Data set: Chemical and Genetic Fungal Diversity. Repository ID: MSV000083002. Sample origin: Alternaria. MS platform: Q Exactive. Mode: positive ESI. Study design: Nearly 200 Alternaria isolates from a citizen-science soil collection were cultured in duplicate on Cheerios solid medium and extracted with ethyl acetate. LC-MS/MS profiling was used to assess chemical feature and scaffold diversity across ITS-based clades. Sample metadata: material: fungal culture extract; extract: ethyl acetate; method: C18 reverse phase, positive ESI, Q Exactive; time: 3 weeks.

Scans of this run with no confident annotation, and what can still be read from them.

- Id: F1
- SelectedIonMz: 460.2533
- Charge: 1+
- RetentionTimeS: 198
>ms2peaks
102.0912  999 = C5H12NO+
460.2533  269 = C22H38NO9+ precursor
123.1166  170 = C9H15+
81.0698  56 = C6H9+
62.0602  54 = C2H8NO+
128.1068  47 = C7H14NO+
159.0650  45 = C7H11O4+
84.0807  42 = C5H10N+
Ion formula probably C22H38NO9+. This scan alone may not settle the call.

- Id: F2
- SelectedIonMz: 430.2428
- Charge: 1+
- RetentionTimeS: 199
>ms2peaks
216.1227  999 = C10H18NO4+
123.1166  273 = C9H15+
159.0649  261 = C7H11O4+ from *CCOC(=O)CCC(=O)OC
430.2426  187 = C21H36NO8+ precursor
115.0388  120 = C5H7O3+ from *C(=O)CCC(=O)OC
81.0698  87 = C6H9+
102.0912  81 = C5H12NO+
84.0807  70 = C5H10N+ tetrahydropyridinium (piperidine type)
217.1260  70
176.0914  47 = C7H14NO4+
99.0439  46 = C5H7O2+
242.1382  45 = C12H20NO4+
[M+H]+ of C21H35NO8, probably COC(=O)CCC(=O)OCCN1C(C)(C)CC(OC(=O)CCC(=O)OC)CC1(C)C. Class: Carboxylic acids and derivatives.
Chance of each structure for C21H35NO8 [M+H]+: COC(=O)CCC(=O)OCCN1C(C)(C)CC(OC(=O)CCC(=O)OC)CC1(C)C 0.78; other 0.22

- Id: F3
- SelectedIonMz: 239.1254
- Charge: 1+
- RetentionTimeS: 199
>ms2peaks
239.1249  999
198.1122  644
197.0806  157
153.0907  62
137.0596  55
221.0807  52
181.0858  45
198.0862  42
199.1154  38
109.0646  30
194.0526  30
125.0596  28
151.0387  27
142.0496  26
Ion formula probably C11H20NaO4+. This ion alone may not settle the call.

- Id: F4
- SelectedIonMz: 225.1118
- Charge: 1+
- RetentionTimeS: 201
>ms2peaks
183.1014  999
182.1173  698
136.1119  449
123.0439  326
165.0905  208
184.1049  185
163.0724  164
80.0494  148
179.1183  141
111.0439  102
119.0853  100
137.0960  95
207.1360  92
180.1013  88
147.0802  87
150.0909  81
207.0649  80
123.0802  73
Composition C12H17O4+; not identified further. This scan alone may not settle the call.

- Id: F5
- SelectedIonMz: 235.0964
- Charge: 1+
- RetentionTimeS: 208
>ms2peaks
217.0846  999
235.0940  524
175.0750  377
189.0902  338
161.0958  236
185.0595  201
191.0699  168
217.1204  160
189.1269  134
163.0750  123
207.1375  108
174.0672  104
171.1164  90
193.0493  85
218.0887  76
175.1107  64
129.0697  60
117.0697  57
Neutral losses: CH2O2 to 189.0902, C2H4O2 to 175.0750, C2H2O3 to 161.0958. Small ions: 129.0697 C10H9+, 117.0697 C9H9+.

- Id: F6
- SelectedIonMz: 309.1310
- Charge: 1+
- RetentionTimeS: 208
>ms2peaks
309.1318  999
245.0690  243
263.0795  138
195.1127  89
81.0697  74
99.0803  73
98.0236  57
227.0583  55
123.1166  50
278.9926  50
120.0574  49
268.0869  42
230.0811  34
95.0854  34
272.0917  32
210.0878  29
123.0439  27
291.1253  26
Ion formula probably C14H22NaO6+. The call may need more than this one scan.

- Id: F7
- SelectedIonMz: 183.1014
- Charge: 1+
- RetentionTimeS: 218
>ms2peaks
183.1013  999 = C10H15O3+ precursor
72.0807  123
123.0439  123 = C7H7O2+ (C3H8O lost)
100.0755  109
165.0908  80 = C10H13O2+ (H2O lost)
111.0439  74 = C6H7O2+ (C4H8O lost)
95.0490  41 = C6H7O+ (C4H8O2 lost)
57.0701  41 = C4H9+
67.0543  34 = C5H7+
55.0545  29 = C4H7+
93.0698  28 = C7H9+ (C3H6O3 lost)
95.0854  27 = C7H11+ (C3H4O3 lost)
123.0801  27 = C8H11O+ (C2H4O2 lost)
119.0854  25 = C9H11+ (CH2O2 + H2O lost)
83.0490  24 = C5H7O+
137.0960  24 = C9H13O+ (CH2O2 lost)
125.0596  20 = C7H9O2+ (C3H6O lost)
109.1010  17 = C8H13+ (C2H2O3 lost)
Composition C10H15O3+; not identified further.

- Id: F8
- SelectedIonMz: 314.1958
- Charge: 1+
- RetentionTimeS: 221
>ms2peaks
269.1379  999 = C14H21O5+ (C2H7N lost)
149.0595  221 = C9H9O2+
209.1168  154 = C12H17O3+
197.1284  153
225.1101  146
251.1265  139 = C14H19O4+ (C2H9NO lost)
207.1012  131
287.0695  115
270.1418  102
278.1388  96
72.0807  80
139.0753  74 = C8H11O2+
185.0808  70 = C9H13O4+
296.1525  61
215.1065  59 = C14H15O2+ (C2H13NO3 lost)
113.0594  57 = C6H9O2+
81.0699  57 = C6H9+
181.0852  57 = C10H13O3+
Likely formula C16H24O5 ([M+NH4]+, ion C16H28NO5+).

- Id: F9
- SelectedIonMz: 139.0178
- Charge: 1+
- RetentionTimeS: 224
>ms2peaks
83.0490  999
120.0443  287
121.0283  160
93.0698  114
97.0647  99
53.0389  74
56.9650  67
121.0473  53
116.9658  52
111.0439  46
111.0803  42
No annotation.

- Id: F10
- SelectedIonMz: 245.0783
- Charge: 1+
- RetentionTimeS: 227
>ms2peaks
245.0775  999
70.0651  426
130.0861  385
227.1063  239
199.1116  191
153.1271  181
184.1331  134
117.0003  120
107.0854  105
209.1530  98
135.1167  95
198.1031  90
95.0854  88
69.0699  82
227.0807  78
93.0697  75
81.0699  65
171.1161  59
Small ions: 130.0861 C6H12NO2+, 107.0854 C8H11+, 95.0854 C7H11+, 93.0697 C7H9+, 81.0699 C6H9+, 70.0651 C4H8N+, 69.0699 C5H9+.

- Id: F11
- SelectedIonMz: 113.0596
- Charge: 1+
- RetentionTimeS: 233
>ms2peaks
113.0595  999 = C6H9O2+ precursor
69.0335  632 = C4H5O+ (C2H4O lost)
96.0807  90
70.0287  74
67.0543  65 = C5H7+ (CH2O2 lost)
79.0542  56
95.0490  50 = C6H7O+ (H2O lost)
96.0079  48
71.0491  46 = C4H7O+ (C2H2O lost)
69.0699  43 = C5H9+ (CO2 lost)
68.0495  43
70.0651  29
Tentatively (Hydroxyethyl)methacrylate, C=C(C)C(=O)OCCO (C6H10O3, [M+H-H2O]+).
Chance of each structure for C6H10O3 [M+H-H2O]+: (Hydroxyethyl)methacrylate, C=C(C)C(=O)OCCO 0.67; other 0.33

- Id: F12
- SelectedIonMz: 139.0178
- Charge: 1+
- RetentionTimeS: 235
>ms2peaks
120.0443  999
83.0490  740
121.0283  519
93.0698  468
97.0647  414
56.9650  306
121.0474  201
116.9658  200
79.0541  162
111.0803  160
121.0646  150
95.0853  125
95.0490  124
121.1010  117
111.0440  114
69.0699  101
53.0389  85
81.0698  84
Reads as calcium adduct ion (CaC4H7N2O+). This scan alone may not settle the call.

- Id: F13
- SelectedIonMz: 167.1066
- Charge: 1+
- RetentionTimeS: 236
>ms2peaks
167.1064  999 = C10H15O2+ precursor
84.9596  244
107.0854  154 = C8H11+ (C2H4O2 lost)
121.1010  117
93.0698  102 = C7H9+ (C3H6O2 lost)
149.0959  79 = C10H13O+ (H2O lost)
79.0541  69 = C6H7+ (C4H8O2 lost)
102.9701  63
81.0698  51 = C6H9+ (C4H6O2 lost)
121.0646  42 = C8H9O+ (C2H6O lost)
149.0597  40
120.9807  39
125.0596  37 = C7H9O2+ (C3H6 lost)
111.0439  36 = C6H7O2+ (C4H8 lost)
97.0647  35 = C6H9O+ (C4H6O lost)
143.9966  35
139.1116  35 = C9H15O+ (CO lost)
131.0853  31 = C10H11+ (2 H2O lost)
Composition C10H15O2+; not identified further.

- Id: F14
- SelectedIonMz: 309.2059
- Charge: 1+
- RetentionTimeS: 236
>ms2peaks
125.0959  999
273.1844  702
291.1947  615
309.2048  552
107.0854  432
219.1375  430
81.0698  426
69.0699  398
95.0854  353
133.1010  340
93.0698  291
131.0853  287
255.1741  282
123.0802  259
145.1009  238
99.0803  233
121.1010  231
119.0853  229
Neutral losses: H2O to 291.1947, 2 H2O to 273.1844, 3 H2O to 255.1741. Small ions: 145.1009 C11H13+, 133.1010 C10H13+, 131.0853 C10H11+, 125.0959 C8H13O+, 123.0802 C8H11O+, 119.0853 C9H11+, 107.0854 C8H11+, 99.0803 C6H11O+, 95.0854 C7H11+, 93.0698 C7H9+, 81.0698 C6H9+, 69.0699 C5H9+.

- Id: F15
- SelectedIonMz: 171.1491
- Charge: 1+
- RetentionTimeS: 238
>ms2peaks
171.1489  999 = C9H19N2O+ precursor
89.0708  664 = C3H9N2O+ (C6H10 lost)
72.0443  369 = C3H6NO+ (C6H13N lost)
148.9768  324
107.0854  171 = C8H11+ (CH8N2O lost)
125.0597  152
83.0854  138 = C6H11+ (C3H8N2O lost)
148.0183  131
109.1011  131 = C8H13+ (CH6N2O lost)
130.9663  127
125.0960  113 = C8H13O+ (CH6N2 lost)
153.0909  113
111.0439  109
111.0803  108 = C7H11O+ (C2H8N2 lost)
130.0498  83
69.0699  83 = C5H9+
55.0545  76 = C4H7+
100.1119  74 = C6H14N+ (C3H5NO lost)
Likely formula C9H18N2O ([M+H]+, ion C9H19N2O+).

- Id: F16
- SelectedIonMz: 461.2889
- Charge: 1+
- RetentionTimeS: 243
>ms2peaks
444.1642  999
383.2576  574 = C25H35O3+ (C2H6O3 lost)
95.0854  542 = C7H11+
425.2677  492 = C27H37O4+ (2 H2O lost)
107.0854  381 = C8H11+
81.0698  376 = C6H9+
93.0698  372 = C7H9+
401.2675  371 = C25H37O4+ (C2H4O2 lost)
365.2469  294 = C25H33O2+ (C2H8O4 lost)
133.1010  291 = C10H13+
109.1011  286 = C8H13+
147.1166  283 = C11H15+
121.1010  281
119.0854  276 = C9H11+
407.2563  257 = C27H35O3+ (3 H2O lost)
443.2790  253 = C27H39O5+ (H2O lost)
159.1165  247 = C12H15+
145.1010  237 = C11H13+
Composition C27H41O6+; not identified further.

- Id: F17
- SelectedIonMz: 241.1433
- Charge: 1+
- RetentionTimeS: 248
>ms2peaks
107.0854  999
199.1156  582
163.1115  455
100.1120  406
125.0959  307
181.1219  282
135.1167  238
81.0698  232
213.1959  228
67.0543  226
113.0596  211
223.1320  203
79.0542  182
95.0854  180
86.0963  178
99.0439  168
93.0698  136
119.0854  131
Neutral losses: H2O to 223.1320, C2H4O2 to 181.1219, C6H10O4 to 95.0854. Small ions: 163.1115 C11H15O+, 135.1167 C10H15+, 125.0959 C8H13O+, 119.0854 C9H11+, 113.0596 C6H9O2+, 107.0854 C8H11+, 100.1120 C6H14N+, 99.0439 C5H7O2+, 95.0854 C7H11+, 93.0698 C7H9+, 86.0963 C5H12N+, 81.0698 C6H9+, 79.0542 C6H7+, 67.0543 C5H7+.

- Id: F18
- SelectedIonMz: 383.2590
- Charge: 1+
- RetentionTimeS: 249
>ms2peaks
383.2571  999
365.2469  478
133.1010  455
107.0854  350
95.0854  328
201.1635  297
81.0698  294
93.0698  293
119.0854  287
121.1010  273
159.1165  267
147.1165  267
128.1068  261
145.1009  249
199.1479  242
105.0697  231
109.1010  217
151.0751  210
Small ions: 159.1165 C12H15+, 147.1165 C11H15+, 145.1009 C11H13+, 133.1010 C10H13+, 128.1068 C7H14NO+, 119.0854 C9H11+, 109.1010 C8H13+, 107.0854 C8H11+, 105.0697 C8H9+, 95.0854 C7H11+, 93.0698 C7H9+, 81.0698 C6H9+.

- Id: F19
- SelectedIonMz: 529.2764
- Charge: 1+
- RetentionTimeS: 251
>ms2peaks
529.2767  999 = C28H42NaO8+ precursor
403.2083  280 = C21H32NaO6+
404.2121  32
333.1301  17 = C16H22NaO6+
385.1980  12 = C21H30NaO5+
471.2349  12 = C25H36NaO7+ (C3H6O lost)
345.1666  11 = C18H26NaO5+
Likely formula C28H42O8 ([M+Na]+, ion C28H42NaO8+).

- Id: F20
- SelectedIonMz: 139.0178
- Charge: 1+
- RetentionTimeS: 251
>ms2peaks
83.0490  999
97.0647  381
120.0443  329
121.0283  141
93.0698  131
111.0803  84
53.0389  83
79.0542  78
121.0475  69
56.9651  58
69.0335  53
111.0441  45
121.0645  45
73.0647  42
Reads as calcium adduct ion (CaC4H7N2O+). This scan alone may not settle the call.

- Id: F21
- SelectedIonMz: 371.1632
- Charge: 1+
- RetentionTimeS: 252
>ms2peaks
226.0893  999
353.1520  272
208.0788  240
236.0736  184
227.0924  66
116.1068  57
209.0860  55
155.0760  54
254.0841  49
Neutral losses: H2O to 353.1520. Formula candidates: C17H27N2O5S+ 0.71. If right, neutral C17H26N2O5S, [M+H]+. Under C17H27N2O5S+: fragments: 353.1520 C17H25N2O4S+, 254.0841 C12H16NO3S+, 236.0736 C12H14NO2S+, 226.0893 C11H16NO2S+, 208.0788 C11H14NOS+, 116.1068 C6H14NO+.

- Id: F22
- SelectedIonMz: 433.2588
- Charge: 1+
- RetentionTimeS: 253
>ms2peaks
397.2370  999 = C25H33O4+ (2 H2O lost)
415.2478  774 = C25H35O5+ (H2O lost)
58.0654  520
433.2565  460 = C25H37O6+ precursor
107.0854  457 = C8H11+
85.0647  430 = C5H9O+
379.2265  412 = C25H31O3+ (3 H2O lost)
95.0855  403 = C7H11+
160.0755  395
137.0960  383 = C9H13O+
165.0909  310 = C10H13O2+
289.1797  308 = C18H25O3+
113.0959  305 = C7H13O+
81.0698  303 = C6H9+
93.0698  300 = C7H9+
121.1012  294
109.0647  290 = C7H9O+
119.0854  280 = C9H11+
Composition C25H37O6+; not identified further. This scan alone may not settle the call.

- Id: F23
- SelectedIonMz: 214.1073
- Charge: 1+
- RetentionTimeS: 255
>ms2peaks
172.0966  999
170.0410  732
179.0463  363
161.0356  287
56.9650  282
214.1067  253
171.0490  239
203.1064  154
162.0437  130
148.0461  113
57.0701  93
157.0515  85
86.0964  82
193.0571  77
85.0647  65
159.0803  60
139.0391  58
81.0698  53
Likely formula C10H15NO4 ([M+H]+, ion C10H16NO4+). Some main peaks are unassigned, so the spectrum may be mixed.

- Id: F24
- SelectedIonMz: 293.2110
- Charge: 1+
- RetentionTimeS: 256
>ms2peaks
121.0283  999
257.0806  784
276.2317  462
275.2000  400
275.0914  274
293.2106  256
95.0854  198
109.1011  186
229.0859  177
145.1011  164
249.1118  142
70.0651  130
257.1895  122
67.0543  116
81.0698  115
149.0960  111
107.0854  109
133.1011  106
Neutral losses: H2O to 275.2000, 2 H2O to 257.1895. Small ions: 149.0960 C10H13O+, 145.1011 C11H13+, 133.1011 C10H13+, 109.1011 C8H13+, 107.0854 C8H11+, 95.0854 C7H11+, 81.0698 C6H9+, 70.0651 C4H8N+, 67.0543 C5H7+.

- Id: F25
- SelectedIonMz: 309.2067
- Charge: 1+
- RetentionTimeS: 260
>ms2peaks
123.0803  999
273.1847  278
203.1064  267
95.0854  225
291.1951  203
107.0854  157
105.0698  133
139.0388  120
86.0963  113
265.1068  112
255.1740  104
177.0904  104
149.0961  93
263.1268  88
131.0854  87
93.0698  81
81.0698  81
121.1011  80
Neutral losses: 2 H2O to 273.1847. Small ions: 149.0961 C10H13O+, 139.0388 C7H7O3+, 131.0854 C10H11+, 123.0803 C8H11O+, 107.0854 C8H11+, 105.0698 C8H9+, 95.0854 C7H11+, 93.0698 C7H9+, 86.0963 C5H12N+, 81.0698 C6H9+.
